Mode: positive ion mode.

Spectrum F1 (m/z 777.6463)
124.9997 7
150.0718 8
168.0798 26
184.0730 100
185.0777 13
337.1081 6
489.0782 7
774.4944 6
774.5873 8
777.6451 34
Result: Tentatively the lipid PC O-35:1 (C43H86NO7P, [M+NH4]+). (p = 0.65). RT 567 s.

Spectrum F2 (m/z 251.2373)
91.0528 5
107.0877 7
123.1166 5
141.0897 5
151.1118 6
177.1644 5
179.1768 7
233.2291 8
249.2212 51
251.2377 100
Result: The ion is C17H31O+. RT 541 s.

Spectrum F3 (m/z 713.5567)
125.0012 4
184.0737 100
185.0777 5
285.1970 4
337.1036 4
361.2895 3
381.3009 3
385.2289 3
529.4392 4 C31H62O4P+
713.5568 29 C40H78N2O6P+ (precursor)
Result: Best ion formula, uncertain: C40H78N2O6P+. (p = 0.88). RT 593 s.

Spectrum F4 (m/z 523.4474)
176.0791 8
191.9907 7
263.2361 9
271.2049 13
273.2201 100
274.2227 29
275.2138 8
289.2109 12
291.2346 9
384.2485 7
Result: Candidate ion formulas, none certain: C31H59N2O4+, score 0.45. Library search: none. RT 551 s.

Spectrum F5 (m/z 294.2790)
97.0609 8
109.1007 9 C8H13+
111.0778 8
133.1010 14 C10H13+
135.1162 9 C10H15+
219.2210 8
237.2222 100 C16H29O+
238.2227 25
274.2036 13
294.2796 29 C19H36NO+ (precursor)
Result: Best ion formula, uncertain: C19H36NO+. (p = 0.83). RT 543 s.

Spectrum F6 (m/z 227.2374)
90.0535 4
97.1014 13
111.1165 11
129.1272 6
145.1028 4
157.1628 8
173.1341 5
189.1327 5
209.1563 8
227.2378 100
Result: Ion C15H31O+, likely [M+H]+ of C15H30O; structure open. RT 579 s.

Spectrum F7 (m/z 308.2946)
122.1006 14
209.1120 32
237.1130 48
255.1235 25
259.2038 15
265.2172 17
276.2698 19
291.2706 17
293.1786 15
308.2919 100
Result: Precursor loses CH4O to 276.2698. Formula: undetermined. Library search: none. RT 532 s.

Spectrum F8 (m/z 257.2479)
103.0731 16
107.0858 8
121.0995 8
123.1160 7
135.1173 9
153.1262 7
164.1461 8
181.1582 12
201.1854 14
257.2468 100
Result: Ion C16H33O2+, likely [M+H]+ of C16H32O2; structure open. RT 575 s.

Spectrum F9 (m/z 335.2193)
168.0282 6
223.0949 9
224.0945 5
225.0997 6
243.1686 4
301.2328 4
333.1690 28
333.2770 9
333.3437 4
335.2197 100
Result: Best ion formula, uncertain: C18H32NaO4+. Another ion of the same compound would help confirm this. RT 558 s.

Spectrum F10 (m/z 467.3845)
223.2048 4
243.1703 3
244.1780 2
245.1887 100
246.1931 20
248.2034 2
263.1988 13 C15H28NaO2+
264.2017 5
283.1731 3
451.3651 4
Result: Best ion formula, uncertain: C30H52NaO2+. (p = 0.85). RT 501 s.

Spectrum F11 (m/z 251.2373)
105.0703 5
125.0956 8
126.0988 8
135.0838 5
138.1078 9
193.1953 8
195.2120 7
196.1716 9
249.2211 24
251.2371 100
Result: Best ion formula, uncertain: C17H31O+. RT 583 s.

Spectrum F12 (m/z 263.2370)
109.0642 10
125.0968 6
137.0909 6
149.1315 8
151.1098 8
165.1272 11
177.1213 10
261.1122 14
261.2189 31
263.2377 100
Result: Best ion formula, uncertain: C18H31O+. RT 548 s.

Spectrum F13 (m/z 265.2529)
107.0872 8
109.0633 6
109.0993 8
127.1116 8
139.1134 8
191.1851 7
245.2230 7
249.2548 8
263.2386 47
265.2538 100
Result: Best ion formula, uncertain: C18H33O+. RT 568 s.

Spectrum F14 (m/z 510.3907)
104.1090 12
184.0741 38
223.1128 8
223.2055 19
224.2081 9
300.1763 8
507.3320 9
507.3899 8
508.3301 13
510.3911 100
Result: Ion C26H57NO6P+, likely [M+H]+ of C26H56NO6P; structure open. RT 509 s.

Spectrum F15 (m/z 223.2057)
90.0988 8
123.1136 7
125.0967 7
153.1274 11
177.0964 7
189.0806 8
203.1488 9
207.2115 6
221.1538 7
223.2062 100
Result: The ion is C15H27O+. RT 558 s.

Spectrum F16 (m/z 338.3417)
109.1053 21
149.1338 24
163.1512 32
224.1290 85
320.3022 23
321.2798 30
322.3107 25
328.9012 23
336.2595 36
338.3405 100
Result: Ion C22H44NO+, likely [M+H]+ of C22H43NO; structure open. RT 542 s.

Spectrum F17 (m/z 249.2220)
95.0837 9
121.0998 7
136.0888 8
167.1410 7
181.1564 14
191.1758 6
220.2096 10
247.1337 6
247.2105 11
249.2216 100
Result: Best ion formula, uncertain: C17H29O+. A better scan would help confirm this. RT 538 s.

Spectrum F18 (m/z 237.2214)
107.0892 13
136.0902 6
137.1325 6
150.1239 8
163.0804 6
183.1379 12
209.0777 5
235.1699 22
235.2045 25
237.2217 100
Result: Ion C16H29O+, likely [M+H]+ of C16H28O; structure open. RT 599 s.

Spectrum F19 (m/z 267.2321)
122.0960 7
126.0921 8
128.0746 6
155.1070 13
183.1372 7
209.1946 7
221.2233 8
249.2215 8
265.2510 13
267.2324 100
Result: The ion is C17H31O2+. RT 551 s.

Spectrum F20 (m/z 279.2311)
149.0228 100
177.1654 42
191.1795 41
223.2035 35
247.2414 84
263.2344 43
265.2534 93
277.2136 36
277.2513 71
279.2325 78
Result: Best ion formula, uncertain: C18H31O2+. Some main peaks are unassigned, so the spectrum may be mixed. RT 551 s.

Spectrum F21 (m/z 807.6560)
124.9990 5
168.0793 6 C5H15NO3P+
184.0740 100
185.0779 5
313.1943 4
628.4711 4
804.5358 4
805.5504 10
805.6105 4
807.6550 18 C44H92N2O8P+ (precursor)
Result: Best ion formula, uncertain: C44H92N2O8P+. Class: Glycerophospholipids. (p = 0.75). RT 581 s.

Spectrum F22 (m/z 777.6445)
150.0718 7
168.0793 14 C5H15NO3P+
169.0801 4
184.0740 100
185.0763 5
413.2713 4
467.3589 4
591.5692 5 C39H75O3+
774.5733 5
777.6485 16 C43H90N2O7P+ (precursor)
Result: Best ion formula, uncertain: C43H90N2O7P+. A better scan would help confirm this. (p = 0.51). RT 598 s.

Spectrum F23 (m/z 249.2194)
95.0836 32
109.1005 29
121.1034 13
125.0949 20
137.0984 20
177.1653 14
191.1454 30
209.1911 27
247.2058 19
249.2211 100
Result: The ion is C15H30NaO+. Another ion of the same compound would help confirm this. RT 581 s.

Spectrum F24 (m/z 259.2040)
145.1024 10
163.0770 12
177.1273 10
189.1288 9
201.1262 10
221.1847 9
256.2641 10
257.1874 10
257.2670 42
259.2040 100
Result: Formula: undetermined. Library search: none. RT 538 s.

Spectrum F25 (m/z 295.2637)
95.0848 8 C7H11+
99.0435 6 C5H7O2+
109.0995 6
155.1064 100 C9H15O2+
156.1114 12
157.1099 6
183.1393 10 C11H19O2+
293.2498 5
293.2863 6
295.2637 91 C19H35O2+ (precursor)
Result: Ion C19H35O2+, likely [M+H]+ of C19H34O2; structure open. A better scan would help confirm this. (p = 0.74). RT 596 s.

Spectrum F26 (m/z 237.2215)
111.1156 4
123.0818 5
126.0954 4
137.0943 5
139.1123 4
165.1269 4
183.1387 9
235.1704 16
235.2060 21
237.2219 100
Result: The ion is C16H29O+. RT 523 s.

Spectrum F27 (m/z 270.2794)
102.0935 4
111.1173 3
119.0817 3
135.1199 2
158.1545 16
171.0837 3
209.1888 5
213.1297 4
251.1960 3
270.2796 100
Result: The ion is C17H36NO+. RT 493 s.

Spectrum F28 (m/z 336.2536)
95.0855 6 C7H11+
150.0922 11 C9H12NO+
195.0904 10
224.1288 55 C12H18NO3+
225.1321 10
279.2316 6 C18H31O2+
319.2601 6
334.1681 10
334.2805 11
336.2536 100 C20H34NO3+ (precursor)
Result: Ion C20H34NO3+, likely [M+H]+ of C20H33NO3; structure open. (p = 0.72). RT 537 s.

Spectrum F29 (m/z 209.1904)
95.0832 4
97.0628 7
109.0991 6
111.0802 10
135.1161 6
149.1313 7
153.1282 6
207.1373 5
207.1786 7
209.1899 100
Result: The ion is C14H25O+. RT 509 s.

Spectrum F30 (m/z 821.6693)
166.0719 4
168.0815 11 C12H10N+
184.0747 100
185.0742 8
186.0745 7
818.5150 4
818.5889 4
819.5338 6
819.5908 8
821.6724 17 C45H94N2O8P+ (precursor)
Result: Tentatively the lipid PC 37:0 (C45H90NO8P, [M+NH4]+). (p = 0.58). RT 594 s.

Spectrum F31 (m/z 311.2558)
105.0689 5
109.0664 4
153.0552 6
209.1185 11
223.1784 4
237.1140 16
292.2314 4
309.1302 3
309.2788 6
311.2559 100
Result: Best ion formula, uncertain: C19H35O3+. The call may need more than this one scan. RT 508 s.

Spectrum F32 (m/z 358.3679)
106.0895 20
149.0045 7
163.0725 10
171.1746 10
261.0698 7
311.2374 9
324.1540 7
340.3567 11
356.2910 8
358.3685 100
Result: The ion is C22H48NO2+. RT 494 s.

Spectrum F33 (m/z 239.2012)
93.0665 4
109.0636 5
123.0829 3
139.1148 4
163.0778 4
183.1386 39 C11H19O2+
184.1402 4
237.1830 6
237.2193 7
239.2021 100 C15H27O2+ (precursor)
Result: The ion is C15H27O2+. A better scan would help confirm this. (p = 0.97). RT 500 s.

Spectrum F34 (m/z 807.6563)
168.0798 11
184.0744 100
185.0800 7
337.1125 7
495.3379 6
497.3246 10 C24H50O8P+
544.5043 6
805.4880 6
805.5482 9
807.6563 24 C44H92N2O8P+ (precursor)
Result: Probably PC 36:0, C44H88NO8P, as [M+NH4]+. (p = 0.75). RT 549 s.

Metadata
Sample origin: Tunicata
Acquired on: Bruker Maxis qTOF
Preparation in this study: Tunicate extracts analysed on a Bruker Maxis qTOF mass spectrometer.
Sample metadata: method: Bruker Maxis qTOF; material: tunicate extract; setting: South Africa marine collection
Data set: South African Tunicate Collection
